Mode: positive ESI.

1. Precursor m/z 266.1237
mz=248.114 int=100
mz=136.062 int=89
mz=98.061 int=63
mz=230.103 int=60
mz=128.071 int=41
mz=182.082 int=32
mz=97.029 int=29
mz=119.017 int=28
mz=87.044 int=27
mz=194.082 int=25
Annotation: Ion C10H20NO7+, likely [M+H]+ of C10H19NO7; structure open. Eluted at 0.3 min.
Annotated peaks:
87.044 C4H7O2+
97.029 C5H5O2+
98.061 C5H8NO+
128.071 C6H10NO2+
182.082 C9H12NO3+ (loss of CH8O4)
194.082 C10H12NO3+ (loss of H8O4)
230.103 C10H16NO5+ (loss of 2 H2O)
248.114 C10H18NO6+ (loss of H2O)
Chance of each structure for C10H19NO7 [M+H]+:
1-[(3-carboxypropyl)amino]-1-deoxy-fructofuranose, O=C(O)CCCNCC1(O)OC(CO)C(O)C1O: 19%
O=C(O)CCCNCC1(O)OCC(O)C(O)C1O: 7%
O=CC(NCCCC(=O)O)C(O)C(O)C(O)CO (in silico): 4%
O=C(O)CCCNC1C(O)OC(CO)C(O)C1O: 4%
something else: 66%

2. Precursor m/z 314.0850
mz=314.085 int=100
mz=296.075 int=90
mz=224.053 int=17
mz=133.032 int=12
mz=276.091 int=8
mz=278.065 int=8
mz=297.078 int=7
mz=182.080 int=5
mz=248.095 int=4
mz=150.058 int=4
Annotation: Ion C11H17NNaO8+, likely [M+Na]+ of C11H17NO8; structure open. This ion alone may not settle the call. Eluted at 0.3 min.
Annotated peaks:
224.053 C8H11NNaO5+ (loss of C3H6O3)
296.075 C11H15NNaO7+ (loss of H2O)
314.085 C11H17NNaO8+ (precursor)

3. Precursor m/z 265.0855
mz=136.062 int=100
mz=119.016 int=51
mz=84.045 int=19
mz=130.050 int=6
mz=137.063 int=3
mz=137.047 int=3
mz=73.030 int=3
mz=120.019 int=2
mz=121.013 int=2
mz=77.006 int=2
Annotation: Composition C9H17N2O5S+; not identified further. Eluted at 0.4 min.

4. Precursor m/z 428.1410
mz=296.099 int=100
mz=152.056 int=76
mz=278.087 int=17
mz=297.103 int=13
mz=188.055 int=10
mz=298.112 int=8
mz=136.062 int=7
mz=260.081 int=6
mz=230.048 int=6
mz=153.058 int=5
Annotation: Ion C16H22N5O9+, likely [M+H]+ of C16H21N5O9; structure open. Eluted at 0.5 min.
Annotated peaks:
136.062 C5H6N5+
188.055 C7H10NO5+
278.087 C10H16NO8+
296.099 C11H14N5O5+

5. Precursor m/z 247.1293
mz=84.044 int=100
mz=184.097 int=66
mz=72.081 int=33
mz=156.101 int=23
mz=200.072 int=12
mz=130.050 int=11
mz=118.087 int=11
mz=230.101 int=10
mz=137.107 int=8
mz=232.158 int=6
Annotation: [M+H]+ of C10H18N2O5; best candidate, uncertain: gamma-glutamylvaline, CC(C)C(NC(=O)CCC(N)C(=O)O)C(=O)O. Eluted at 0.5 min.
Annotated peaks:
72.081 C4H10N+
84.044 C4H6NO+
118.087 C5H12NO2+
130.050 C5H8NO3+
137.107 C8H13N2+
156.101 C8H14NO2+ (loss of C2H5NO3)
184.097 C9H14NO3+ (loss of CH5NO2)
Chance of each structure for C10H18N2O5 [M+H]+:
gamma-glutamylvaline, CC(C)C(NC(=O)CCC(N)C(=O)O)C(=O)O: 54%
2-amino-5-[[(1S)-1-carboxybutyl]amino]-5-oxopentanoic acid, CCCC(NC(=O)CCC(N)C(=O)O)C(=O)O: 4%
H-glu-val-oh, CC(C)C(NC(=O)C(N)CCC(=O)O)C(=O)O: 3%
something else: 39%

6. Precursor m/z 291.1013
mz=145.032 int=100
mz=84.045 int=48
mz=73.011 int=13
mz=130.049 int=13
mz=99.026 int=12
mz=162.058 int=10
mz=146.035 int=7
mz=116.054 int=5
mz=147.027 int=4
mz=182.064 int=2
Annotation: [M+H]+ of C11H18N2O5S; best candidate, uncertain: CC=CSCC(NC(=O)CCC(N)C(=O)O)C(=O)O. Eluted at 1.5 min.
Annotated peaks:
73.011 C3H5S+
84.045 C4H6NO+
99.026 C5H7S+
116.054 C5H10NS+
130.049 C5H8NO3+
145.032 C6H9O2S+
147.027 C9H7S+
162.058 C6H12NO2S+
Chance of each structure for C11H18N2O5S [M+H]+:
CC=CSCC(NC(=O)CCC(N)C(=O)O)C(=O)O: 64%
something else: 36%

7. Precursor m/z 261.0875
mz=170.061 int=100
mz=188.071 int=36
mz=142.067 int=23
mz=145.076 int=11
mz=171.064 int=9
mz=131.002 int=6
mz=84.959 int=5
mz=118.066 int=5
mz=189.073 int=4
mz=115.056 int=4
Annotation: [M+H]+ of C13H12N2O4; best candidate, uncertain: O=C(O)C1Cc2c([nH]c3ccccc23)C(C(=O)O)N1. Eluted at 1.9 min.
Annotated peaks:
118.066 C8H8N+
145.076 C9H9N2+
170.061 C11H8NO+ (loss of C2H5NO3)
188.071 C11H10NO2+ (loss of C2H3NO2)
Chance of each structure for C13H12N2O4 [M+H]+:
O=C(O)C1Cc2c([nH]c3ccccc23)C(C(=O)O)N1: 51%
something else: 49%

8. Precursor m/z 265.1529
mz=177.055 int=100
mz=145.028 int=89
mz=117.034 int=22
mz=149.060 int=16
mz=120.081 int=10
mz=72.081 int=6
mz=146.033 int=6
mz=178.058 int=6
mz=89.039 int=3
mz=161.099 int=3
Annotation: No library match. No formula scored well. Fragments with one fitting formula: 72.081 C4H10N+. Eluted at 2.9 min.

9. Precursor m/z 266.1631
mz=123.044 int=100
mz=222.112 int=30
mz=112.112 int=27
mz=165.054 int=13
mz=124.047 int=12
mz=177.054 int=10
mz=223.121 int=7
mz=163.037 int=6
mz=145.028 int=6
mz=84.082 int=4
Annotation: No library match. No formula scored well. Fragments with one fitting formula: 112.112 C7H14N+. Eluted at 3.0 min.

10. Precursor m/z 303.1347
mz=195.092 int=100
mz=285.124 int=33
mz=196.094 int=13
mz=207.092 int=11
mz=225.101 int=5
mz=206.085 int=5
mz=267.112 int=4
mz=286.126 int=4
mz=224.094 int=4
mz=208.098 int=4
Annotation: [M+H]+ of C16H18N2O4; best candidate, uncertain: Aspergillspin B, OCC(O)C(O)CC(O)c1nccc2c1[nH]c1ccccc12. Eluted at 3.0 min.
Annotated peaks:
195.092 C13H11N2+
207.092 C14H11N2+ (loss of C2H8O4)
285.124 C16H17N2O3+ (loss of H2O)
Chance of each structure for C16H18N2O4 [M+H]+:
Aspergillspin B, OCC(O)C(O)CC(O)c1nccc2c1[nH]c1ccccc12: 63%
something else: 37%

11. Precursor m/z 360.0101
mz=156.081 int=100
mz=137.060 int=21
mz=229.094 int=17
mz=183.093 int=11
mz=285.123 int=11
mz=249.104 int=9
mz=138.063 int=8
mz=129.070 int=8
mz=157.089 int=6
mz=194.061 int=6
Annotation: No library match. No formula scored well. Fragments with one fitting formula: 156.081 C11H10N+, 129.070 C10H9+. Eluted at 3.0 min.

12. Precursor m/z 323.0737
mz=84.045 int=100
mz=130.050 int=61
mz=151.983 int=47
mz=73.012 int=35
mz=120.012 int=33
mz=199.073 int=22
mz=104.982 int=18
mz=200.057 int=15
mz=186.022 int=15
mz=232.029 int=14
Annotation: [M+H]+ of C11H18N2O5S2; best candidate, uncertain: gamma-glutamyl-S-allylmercaptocysteine, C=CCSSCC(NC(=O)CCC(N)C(=O)O)C(=O)O. Eluted at 3.1 min.
Annotated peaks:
84.045 C4H6NO+
104.982 C2HO5+
120.012 C3H6NO2S+
130.050 C5H8NO3+
151.983 C3H6NO2S2+
186.022 C7H8NO3S+
200.057 C9H14NS2+
232.029 C8H10NO5S+ (loss of C3H9NS)
Chance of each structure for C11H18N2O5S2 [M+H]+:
gamma-glutamyl-S-allylmercaptocysteine, C=CCSSCC(NC(=O)CCC(N)C(=O)O)C(=O)O: 68%
something else: 32%

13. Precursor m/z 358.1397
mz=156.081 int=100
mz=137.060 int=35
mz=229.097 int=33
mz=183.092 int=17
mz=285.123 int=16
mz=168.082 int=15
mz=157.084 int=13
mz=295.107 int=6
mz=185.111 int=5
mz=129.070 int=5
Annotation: Best ion formula, uncertain: C18H20N3O5+. Eluted at 3.1 min.
Annotated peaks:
129.070 C10H9+
137.060 C8H9O2+
156.081 C11H10N+
168.082 C12H10N+
183.092 C12H11N2+
229.097 C13H13N2O2+
285.123 C16H17N2O3+ (loss of C2H3NO2)
295.107 C17H15N2O3+ (loss of CH5NO2)

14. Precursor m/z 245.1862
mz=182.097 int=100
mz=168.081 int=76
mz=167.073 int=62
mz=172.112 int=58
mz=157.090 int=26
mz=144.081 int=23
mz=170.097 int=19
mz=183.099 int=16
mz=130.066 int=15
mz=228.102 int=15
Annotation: Ion C12H25N2O3+, likely [M+H]+ of C12H24N2O3; structure open. Some main peaks are unassigned, so the spectrum may be mixed. Eluted at 3.1 min.

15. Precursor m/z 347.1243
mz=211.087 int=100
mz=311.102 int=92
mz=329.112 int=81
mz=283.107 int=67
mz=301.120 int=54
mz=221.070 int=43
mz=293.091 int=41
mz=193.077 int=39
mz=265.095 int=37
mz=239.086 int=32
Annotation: Ion C17H19N2O6+, likely [M+H]+ of C17H18N2O6; structure open. Eluted at 3.2 min.
Annotated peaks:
193.077 C13H9N2+
211.087 C13H11N2O+
265.095 C13H15NO5+•
293.091 C17H13N2O3+ (loss of 3 H2O)
311.102 C17H15N2O4+ (loss of 2 H2O)
Chance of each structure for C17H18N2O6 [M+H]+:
O=C(O)c1cc2c([nH]c3ccccc32)c(C(O)CC(O)C(O)CO)n1 (in silico): 18%
something else: 82%

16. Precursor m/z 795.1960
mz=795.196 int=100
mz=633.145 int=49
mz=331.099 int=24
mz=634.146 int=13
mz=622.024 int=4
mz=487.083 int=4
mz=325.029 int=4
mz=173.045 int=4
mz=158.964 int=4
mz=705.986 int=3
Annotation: Ion C33H40NaO21+, likely [M+Na]+ of C33H40O21; structure open. Likely class: Flavonoids. Eluted at 3.3 min.
Annotated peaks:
173.045 C7H9O5+
331.099 C12H20NaO9+
795.196 C33H40NaO21+ (precursor)
Chance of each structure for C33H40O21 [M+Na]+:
quercetin 3-rutinoside-7-galactoside, CC1OC(OCC2OC(Oc3c(-c4ccc(O)c(O)c4)oc4cc(OC5OC(CO)C(O)C(O)C5O)cc(O)c4c3=O)C(O)C(O)C2O)C(O)C(O)C1O: 15%
CC1OC(Oc2cc(O)c3c(=O)c(OC4OC(CO)C(O)C(O)C4O)c(-c4ccc(O)c(O)c4)oc3c2)C(O)C(O)C1OC1OC(CO)C(O)C(O)C1O: 6%
something else: 79%

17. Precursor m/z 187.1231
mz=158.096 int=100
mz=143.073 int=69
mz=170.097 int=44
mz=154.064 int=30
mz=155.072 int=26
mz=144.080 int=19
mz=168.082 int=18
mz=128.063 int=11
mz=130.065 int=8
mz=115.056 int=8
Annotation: [M+H]+ of C12H14N2; best candidate, uncertain: Tetrahydroharman, CC1NCCc2c1[nH]c1ccccc21. Eluted at 3.3 min.
Annotated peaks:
130.065 C9H8N+ (loss of C3H7N)
143.073 C10H9N+•
155.072 C11H9N+•
158.096 C11H12N+ (loss of CH3N)
170.097 C12H12N+ (loss of NH3)
Chance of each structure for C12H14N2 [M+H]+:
Tetrahydroharman, CC1NCCc2c1[nH]c1ccccc21: 63%
1-methyl-2,3,4,5-tetrahydro-1H-pyrido[4,3-b]indole, CC1NCCc2[nH]c3ccccc3c21: 6%
something else: 31%

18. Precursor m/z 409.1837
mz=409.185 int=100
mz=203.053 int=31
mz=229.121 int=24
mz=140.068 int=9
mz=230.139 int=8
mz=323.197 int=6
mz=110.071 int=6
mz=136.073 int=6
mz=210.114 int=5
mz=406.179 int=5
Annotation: Best ion formula, uncertain: C19H30NaO8+. Eluted at 3.4 min.
Annotated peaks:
203.053 C6H12NaO6+
229.121 C13H18NaO2+
409.185 C19H30NaO8+ (precursor)

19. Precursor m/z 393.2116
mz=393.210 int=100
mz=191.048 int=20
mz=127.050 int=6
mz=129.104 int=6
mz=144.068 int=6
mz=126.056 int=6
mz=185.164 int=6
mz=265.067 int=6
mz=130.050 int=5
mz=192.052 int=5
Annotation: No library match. No formula scored well. Fragments with one fitting formula: 130.050 C5H8NO3+, 127.050 C5H7N2O2+. Eluted at 3.5 min.

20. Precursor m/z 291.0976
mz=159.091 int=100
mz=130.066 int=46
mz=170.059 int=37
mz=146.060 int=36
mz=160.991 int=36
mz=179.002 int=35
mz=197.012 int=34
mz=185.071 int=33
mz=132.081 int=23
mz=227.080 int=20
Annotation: [M+H]+ of C14H14N2O5; best candidate, uncertain: Malonyltryptophan, O=C(O)CC(=O)NC(Cc1c[nH]c2ccccc12)C(=O)O. Eluted at 3.8 min.
Annotated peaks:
130.066 C9H8N+
132.081 C9H10N+
146.060 C9H8NO+
159.091 C10H11N2+
185.071 C11H9N2O+
227.080 C10H13NO5+•
Chance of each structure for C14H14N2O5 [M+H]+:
Malonyltryptophan, O=C(O)CC(=O)NC(Cc1c[nH]c2ccccc12)C(=O)O: 62%
something else: 38%

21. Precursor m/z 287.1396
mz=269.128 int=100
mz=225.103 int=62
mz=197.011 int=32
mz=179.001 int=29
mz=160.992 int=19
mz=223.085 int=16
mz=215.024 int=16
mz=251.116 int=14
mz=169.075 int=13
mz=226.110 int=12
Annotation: Best ion formula, uncertain: C19H20NaO+. May be an in-source fragment. Some main peaks are unassigned, so the spectrum may be mixed. Eluted at 3.8 min.

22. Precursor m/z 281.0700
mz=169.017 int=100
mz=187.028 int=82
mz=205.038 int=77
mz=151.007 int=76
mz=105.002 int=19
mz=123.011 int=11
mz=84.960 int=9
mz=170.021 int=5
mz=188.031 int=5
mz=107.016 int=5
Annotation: Likely calcium adduct ion: CaC12H17O5+. Eluted at 3.8 min.

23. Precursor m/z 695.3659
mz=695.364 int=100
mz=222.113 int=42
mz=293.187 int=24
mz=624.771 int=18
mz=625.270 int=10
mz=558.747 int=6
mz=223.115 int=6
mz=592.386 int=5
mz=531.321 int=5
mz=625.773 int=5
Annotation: Ion C37H51N4O9+, likely [M+H]+ of C37H50N4O9; structure open. A better scan would help confirm this. Eluted at 3.9 min.
Annotated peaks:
222.113 C12H16NO3+
293.187 C16H25N2O3+
531.321 C33H43N2O4+
695.364 C37H51N4O9+ (precursor)
Chance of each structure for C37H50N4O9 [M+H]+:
NCCCN(CCCCN(CCCNC(=O)CCc1ccc(O)c(O)c1)C(=O)CCc1ccc(O)c(O)c1)C(=O)CCc1ccc(O)c(O)c1: 17%
O=C(CCc1ccc(O)c(O)c1)NCCCNCCCCN(CCCNC(=O)CCc1ccc(O)c(O)c1)C(=O)CCc1ccc(O)c(O)c1 (in silico): 17%
something else: 66%

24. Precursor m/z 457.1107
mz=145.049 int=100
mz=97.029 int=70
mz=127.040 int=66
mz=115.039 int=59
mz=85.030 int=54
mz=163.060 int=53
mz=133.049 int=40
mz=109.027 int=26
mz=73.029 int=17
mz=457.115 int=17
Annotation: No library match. No formula scored well. Fragments with one fitting formula: 115.039 C5H7O3+, 97.029 C5H5O2+, 73.029 C3H5O2+. Eluted at 3.9 min.

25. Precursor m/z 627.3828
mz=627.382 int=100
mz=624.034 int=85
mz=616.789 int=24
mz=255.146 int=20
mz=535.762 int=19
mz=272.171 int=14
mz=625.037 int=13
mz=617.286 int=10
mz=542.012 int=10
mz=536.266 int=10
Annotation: Best ion formula, uncertain: C28H51N8O8+. A better scan would help confirm this. Some main peaks are unassigned, so the spectrum may be mixed. Eluted at 3.9 min.

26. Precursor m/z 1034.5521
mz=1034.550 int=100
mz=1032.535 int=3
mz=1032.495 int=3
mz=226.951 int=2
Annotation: Best ion formula, uncertain: C50H84NO21+. A better scan would help confirm this. Eluted at 4.2 min.

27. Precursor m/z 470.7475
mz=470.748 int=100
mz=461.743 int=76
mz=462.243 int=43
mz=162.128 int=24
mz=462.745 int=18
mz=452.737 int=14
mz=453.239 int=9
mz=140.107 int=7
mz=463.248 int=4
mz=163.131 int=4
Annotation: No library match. No formula scored well. Mass differences fit H2O to 452.737. Fragments with one fitting formula: 162.128 C11H16N+, 140.107 C8H14NO+. Eluted at 4.3 min.

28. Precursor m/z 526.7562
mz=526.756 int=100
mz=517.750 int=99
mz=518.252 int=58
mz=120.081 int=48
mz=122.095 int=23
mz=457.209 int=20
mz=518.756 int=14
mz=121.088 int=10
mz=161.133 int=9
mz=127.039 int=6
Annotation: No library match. No formula scored well. Fragments with one fitting formula: 161.133 C12H17+, 127.039 C6H7O3+, 120.081 C8H10N+. Commonly read as 120.081 (phenylalanine immonium), though other structures fit. Eluted at 4.3 min.

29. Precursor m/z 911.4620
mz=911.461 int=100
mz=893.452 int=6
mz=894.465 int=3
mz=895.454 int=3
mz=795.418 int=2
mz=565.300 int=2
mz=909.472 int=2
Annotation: Best ion formula, uncertain: C44H72NaO18+. Eluted at 4.3 min.
Annotated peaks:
795.418 C41H63O15+
893.452 C44H70NaO17+ (loss of H2O)
911.461 C44H72NaO18+ (precursor)

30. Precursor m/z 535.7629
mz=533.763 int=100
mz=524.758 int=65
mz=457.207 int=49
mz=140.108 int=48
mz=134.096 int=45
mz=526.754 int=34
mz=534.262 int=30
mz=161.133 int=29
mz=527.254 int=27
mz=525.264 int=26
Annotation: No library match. No formula scored well. Fragments with one fitting formula: 161.133 C12H17+. Eluted at 4.4 min.

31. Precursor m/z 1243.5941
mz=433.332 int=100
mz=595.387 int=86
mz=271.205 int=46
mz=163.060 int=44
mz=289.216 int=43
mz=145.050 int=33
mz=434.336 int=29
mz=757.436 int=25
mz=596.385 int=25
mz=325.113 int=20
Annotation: [M+H]+ of C57H94O29; a weak lead is CC1CCC2(OC1)OC1CC3C4CCC5CC(OC6OC(CO)C(O)C(OC7OC(CO)C(OC8OC(CO)C(O)C(OC9OC(CO)C(O)C(O)C9O)C8OC8OC(CO)C(O)C(O)C8O)C(O)C7O)C6O)C(O)CC5(C)C4CCC3(C)C1C2C or something close to it. Eluted at 4.4 min.
Annotated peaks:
145.050 C6H9O4+
163.060 C6H11O5+
271.205 C19H27O+
289.216 C19H29O2+
325.113 C12H21O10+
433.332 C27H45O4+
757.436 C39H65O14+

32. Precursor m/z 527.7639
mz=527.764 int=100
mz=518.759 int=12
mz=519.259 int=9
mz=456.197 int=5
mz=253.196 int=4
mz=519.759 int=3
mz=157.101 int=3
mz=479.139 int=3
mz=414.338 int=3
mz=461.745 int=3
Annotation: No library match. No formula scored well. Eluted at 4.6 min.

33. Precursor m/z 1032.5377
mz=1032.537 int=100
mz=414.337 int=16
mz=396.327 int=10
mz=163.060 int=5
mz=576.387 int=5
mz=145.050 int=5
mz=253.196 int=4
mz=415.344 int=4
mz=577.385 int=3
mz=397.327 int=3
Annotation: [M+H]+ of C50H81NO21; a weak lead is CC1CC(O)C2C(C)C3C(CC4C5CC=C6CC(OC7OC(CO)C(OC8OC(CO)C(O)C(OC9OCC(O)C(O)C9O)C8OC8OC(CO)C(O)C(O)C8O)C(O)C7O)CCC6(C)C5CCC43C)N2C1 or something close to it. Eluted at 4.6 min.
Annotated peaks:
145.050 C6H9O4+
163.060 C6H11O5+
253.196 C19H25+
396.327 C27H42NO+
414.337 C27H44NO2+
415.344 C24H47O5+
1032.537 C50H82NO21+ (precursor)
Chance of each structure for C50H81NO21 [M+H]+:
Dehydrotomatine, CC1CCC2(NC1)OC1CC3C4CC=C5CC(OC6OC(CO)C(OC7OC(CO)C(O)C(OC8OCC(O)C(O)C8O)C7OC7OC(CO)C(O)C(O)C7O)C(O)C6O)CCC5(C)C4CCC3(C)C1C2C: 29%
CC1CCC2(C)C(=NC1)OC1CC3C4CCC5CC(OC6OC(CO)C(OC7OC(CO)C(O)C(OC8OCC(O)C(O)C8O)C7OC7OC(CO)C(O)C(O)C7O)C(O)C6O)CCC5(C)C4CCC3(C)C12: 9%
CC1CC(O)C2C(C)C3C(CC4C5CC=C6CC(OC7OC(CO)C(OC8OC(CO)C(O)C(OC9OCC(O)C(O)C9O)C8OC8OC(CO)C(O)C(O)C8O)C(O)C7O)CCC6(C)C5CCC43C)N2C1: 6%
something else: 56%

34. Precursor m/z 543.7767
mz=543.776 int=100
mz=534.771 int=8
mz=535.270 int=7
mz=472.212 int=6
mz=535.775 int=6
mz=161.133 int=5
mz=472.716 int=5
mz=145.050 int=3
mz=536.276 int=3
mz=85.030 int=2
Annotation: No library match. No formula scored well. Fragments with one fitting formula: 161.133 C12H17+. Eluted at 4.6 min.

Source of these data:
Source given for the study: food metagenome
Instrument: maXis
Extract: ethanol
Material: food and beverage
Method: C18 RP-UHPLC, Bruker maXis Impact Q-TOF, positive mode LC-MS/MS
Study: Global Foodomics dataset 3500
